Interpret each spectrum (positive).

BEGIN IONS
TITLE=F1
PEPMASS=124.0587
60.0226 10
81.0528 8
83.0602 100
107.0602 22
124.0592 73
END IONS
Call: [M+H]+ of C6H6N2O, probably Nicotinamide, NC(=O)c1cccnc1. Class: Pyridines and derivatives. The selected precursor is its M+1 isotope peak. Estimated probability 0.76. The spectrum may be mixed. Retention 3.2 min. Collision energy 40.

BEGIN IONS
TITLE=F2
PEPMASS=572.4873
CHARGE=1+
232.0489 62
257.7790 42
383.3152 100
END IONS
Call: Ion formula probably C33H66NO6+. Retention 3.2 min. Collision energy 40.

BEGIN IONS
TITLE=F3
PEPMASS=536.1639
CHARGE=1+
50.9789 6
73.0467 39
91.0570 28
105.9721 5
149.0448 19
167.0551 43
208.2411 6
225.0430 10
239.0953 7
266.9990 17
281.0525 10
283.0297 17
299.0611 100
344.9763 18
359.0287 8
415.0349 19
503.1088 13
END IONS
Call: Reads as siloxane background ion. Estimated probability 0.95. Retention 3.2 min. Collision energy 40.

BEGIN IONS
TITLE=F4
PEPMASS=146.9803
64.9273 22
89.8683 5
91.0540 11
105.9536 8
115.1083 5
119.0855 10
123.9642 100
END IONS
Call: No annotation. The spectrum may be mixed. Retention 3.3 min. Collision energy 40.

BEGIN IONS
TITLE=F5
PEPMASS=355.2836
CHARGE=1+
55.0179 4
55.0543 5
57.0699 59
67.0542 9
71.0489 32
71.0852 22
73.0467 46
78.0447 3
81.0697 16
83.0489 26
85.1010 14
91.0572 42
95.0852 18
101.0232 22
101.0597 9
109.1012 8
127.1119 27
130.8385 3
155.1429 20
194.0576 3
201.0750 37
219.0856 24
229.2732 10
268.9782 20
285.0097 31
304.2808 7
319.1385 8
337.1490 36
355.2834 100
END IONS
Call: Ion formula probably C21H39O4+. Estimated probability 0.70. The spectrum may be mixed. Retention 3.3 min. Collision energy 40.
Peak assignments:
55.0179 = C3H3O+
55.0543 = C4H7+
57.0699 = C4H9+
67.0542 = C5H7+
71.0489 = C4H7O+
71.0852 = C5H11+
81.0697 = C6H9+
83.0489 = C5H7O+
85.1010 = C6H13+
95.0852 = C7H11+
101.0232 = C4H5O3+
101.0597 = C5H9O2+
109.1012 = C8H13+
127.1119 = C8H15O+
155.1429 = C10H19O+
355.2834 = C21H39O4+ precursor

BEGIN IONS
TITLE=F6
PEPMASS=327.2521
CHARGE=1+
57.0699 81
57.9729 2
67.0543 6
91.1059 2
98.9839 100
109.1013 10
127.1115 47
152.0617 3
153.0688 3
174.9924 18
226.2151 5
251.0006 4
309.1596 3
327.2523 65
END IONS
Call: Composition C19H35O4+; not identified further. Possibly formed in the source. Estimated probability 0.98. The spectrum may be mixed. Retention 3.3 min. Collision energy 40.
Peak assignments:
57.0699 = C4H9+
67.0543 = C5H7+
109.1013 = C8H13+
127.1115 = C8H15O+
327.2523 = C19H35O4+ precursor

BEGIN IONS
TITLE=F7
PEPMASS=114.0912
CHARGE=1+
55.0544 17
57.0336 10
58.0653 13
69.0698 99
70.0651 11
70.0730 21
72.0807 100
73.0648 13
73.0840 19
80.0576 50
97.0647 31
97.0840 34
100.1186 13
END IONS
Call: Likely formula C6H11NO ([M+H]+, ion C6H12NO+). Estimated probability 0.84. Retention 3.3 min. Collision energy 40.
Peak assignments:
55.0544 = C4H7+ (C2H5NO lost)
57.0336 = C3H5O+ (C3H7N lost)
58.0653 = C3H8N+ (C3H4O lost)
69.0698 = C5H9+ (CH3NO lost)
70.0651 = C4H8N+ (C2H4O lost)
72.0807 = C4H10N+ (C2H2O lost)
73.0648 = C4H9O+ (C2H3N lost)
97.0647 = C6H9O+ (NH3 lost)

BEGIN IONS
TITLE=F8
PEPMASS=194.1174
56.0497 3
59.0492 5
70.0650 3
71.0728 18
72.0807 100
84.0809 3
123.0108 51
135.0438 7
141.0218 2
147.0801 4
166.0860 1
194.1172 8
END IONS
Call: Low-mass fragments fit 72.0807 C4H10N+, 59.0492 C3H7O+. The spectrum may be mixed. Retention 3.3 min. Collision energy 40.

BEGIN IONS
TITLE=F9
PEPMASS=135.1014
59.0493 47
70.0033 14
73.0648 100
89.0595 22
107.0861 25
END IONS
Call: [M+H]+ of C6H14O3; a weak lead is 2-(2-Ethoxyethoxy)ethanol, CCOCCOCCO or something close to it. Class: Organooxygen compounds. Estimated probability 0.52. Retention 3.3 min. Collision energy 40.
Candidates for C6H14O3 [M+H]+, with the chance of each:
2-(2-Ethoxyethoxy)ethanol, CCOCCOCCO (0.46)
none of these (0.54)
Peak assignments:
59.0493 = C3H7O+ (C3H8O2 lost)
73.0648 = C4H9O+ (C2H6O2 lost)
89.0595 = C4H9O2+ (C2H6O lost)

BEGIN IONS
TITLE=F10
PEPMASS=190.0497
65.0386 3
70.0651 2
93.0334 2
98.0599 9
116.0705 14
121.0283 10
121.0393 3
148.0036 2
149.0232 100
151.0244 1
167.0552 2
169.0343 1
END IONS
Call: Ion formula probably C10H8NO3+. Estimated probability 0.86. The spectrum may be mixed. Retention 3.3 min. Collision energy 40.
Peak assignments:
121.0283 = C7H5O2+ (C3H3NO lost)
149.0232 = C8H5O3+ (C2H3N lost)

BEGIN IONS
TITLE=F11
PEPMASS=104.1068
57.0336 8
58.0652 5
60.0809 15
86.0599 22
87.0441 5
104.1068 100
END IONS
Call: Composition C5H14NO+; not identified further. Possibly formed in the source. Estimated probability 1.00. The spectrum may be mixed. Retention 3.3 min. Collision energy 40.
Peak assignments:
57.0336 = C3H5O+ (C2H9N lost)
58.0652 = C3H8N+ (C2H6O lost)
60.0809 = C3H10N+ (C2H4O lost)
104.1068 = C5H14NO+ precursor

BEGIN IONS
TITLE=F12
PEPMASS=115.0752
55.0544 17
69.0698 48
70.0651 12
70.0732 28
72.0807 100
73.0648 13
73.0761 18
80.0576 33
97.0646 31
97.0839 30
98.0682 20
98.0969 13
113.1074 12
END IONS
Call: Neutral losses: H2O to 97.0646, CH2O2 to 69.0698. Low-mass fragments fit 97.0646 C6H9O+, 73.0761 C3H9N2+, 73.0648 C4H9O+, 70.0651 C4H8N+, 69.0698 C5H9+, 55.0544 C4H7+. The spectrum may be mixed. Retention 3.3 min. Collision energy 40.

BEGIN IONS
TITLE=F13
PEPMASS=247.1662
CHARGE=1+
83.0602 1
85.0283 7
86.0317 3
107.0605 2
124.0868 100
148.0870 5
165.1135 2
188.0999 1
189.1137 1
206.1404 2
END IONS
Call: Ion formula probably C12H19N6+. Estimated probability 0.74. Retention 3.3 min. Collision energy 40.
Peak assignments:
124.0868 = C6H10N3+
148.0870 = C8H10N3+ (C4H9N3 lost)

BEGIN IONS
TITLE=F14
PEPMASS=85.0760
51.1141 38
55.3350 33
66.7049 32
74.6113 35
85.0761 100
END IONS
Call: Ion formula probably C4H9N2+. This scan alone may not settle the call. Much of the strong signal is not assigned to this ion. Retention 3.3 min. Collision energy 40.

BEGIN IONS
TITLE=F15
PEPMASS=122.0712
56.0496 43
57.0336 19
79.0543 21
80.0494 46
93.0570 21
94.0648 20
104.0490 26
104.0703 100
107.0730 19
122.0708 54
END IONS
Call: Low-mass fragments fit 94.0648 C6H8N+, 80.0494 C5H6N+, 79.0543 C6H7+, 57.0336 C3H5O+. The spectrum may be mixed. Retention 3.3 min. Collision energy 40.

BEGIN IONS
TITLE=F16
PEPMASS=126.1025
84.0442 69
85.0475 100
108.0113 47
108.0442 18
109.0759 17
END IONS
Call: Likely formula C6H11N3 ([M+H]+, ion C6H12N3+). Retention 3.3 min. Collision energy 40.

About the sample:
Instrument: Thermo Q Exactive HF-X Orbitrap
Run type: pooled QC
Method: data-dependent MS/MS, positive mode
Sample metadata: chromatography: HILIC; SeQuant ZIC- pHILIC (150 x 2.1mm,5um); material: Brain
Data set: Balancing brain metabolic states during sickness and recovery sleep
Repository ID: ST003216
